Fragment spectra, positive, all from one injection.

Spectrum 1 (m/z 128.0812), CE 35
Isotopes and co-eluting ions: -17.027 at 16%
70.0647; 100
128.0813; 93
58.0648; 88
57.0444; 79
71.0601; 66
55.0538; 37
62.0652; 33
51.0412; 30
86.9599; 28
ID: Ion formula probably C5H10N3O+. Observed at 258 s.
Fragment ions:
m/z 55.0538 C4H7+ (loss of CH3N3O)
m/z 57.0444 C2H5N2+ (loss of C3H5NO)
m/z 58.0648 C3H8N+ (loss of C2H2N2O)
m/z 70.0647 C4H8N+ (loss of CH2N2O)
m/z 71.0601 C3H7N2+ (loss of C2H3NO)
m/z 128.0813 C5H10N3O+ (precursor)

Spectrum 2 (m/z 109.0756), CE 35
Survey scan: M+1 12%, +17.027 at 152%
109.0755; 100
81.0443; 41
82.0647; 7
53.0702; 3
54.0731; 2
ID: Likely formula C6H8N2 ([M+H]+, ion C6H9N2+). Observed at 259 s.
Fragment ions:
m/z 81.0443 C4H5N2+ (loss of C2H4)
m/z 82.0647 C5H8N+ (loss of HCN)
m/z 109.0755 C6H9N2+ (precursor)
Structure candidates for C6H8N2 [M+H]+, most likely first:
1,3-diazabicyclo[2.2.2]octa-2,5-diene, C1=CN2C=NC1CC2: 15%
6-ethyl-1,2-diazabicyclo[3.1.0]hexa-2,4-diene, CCC1c2ccnn21: 6%
2-(azetidin-1-yl)azete, C1=CC(N2CCC2)=N1: 5%
something else: 74%

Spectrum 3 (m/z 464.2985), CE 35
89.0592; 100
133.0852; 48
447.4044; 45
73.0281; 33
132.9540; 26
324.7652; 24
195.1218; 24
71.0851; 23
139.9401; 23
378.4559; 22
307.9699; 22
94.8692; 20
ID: The ion is C26H42NO6+. A better scan would help confirm this. The spectrum may be mixed. Observed at 259 s.
Fragment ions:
m/z 71.0851 C5H11+
m/z 73.0281 C3H5O2+
m/z 195.1218 C8H19O5+

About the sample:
Organism: Homo sapiens
MS platform: Obitrap ID-X Tribrid
Study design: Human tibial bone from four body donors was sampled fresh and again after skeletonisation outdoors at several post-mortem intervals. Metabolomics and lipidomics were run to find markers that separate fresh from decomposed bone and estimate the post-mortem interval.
Sample metadata: clinical group: deceased body donor; material: tibial bone; decomposition stage: Skeletonised; time: 219 days post-mortem; method: HILIC, positive ESI, metabolomics
Study: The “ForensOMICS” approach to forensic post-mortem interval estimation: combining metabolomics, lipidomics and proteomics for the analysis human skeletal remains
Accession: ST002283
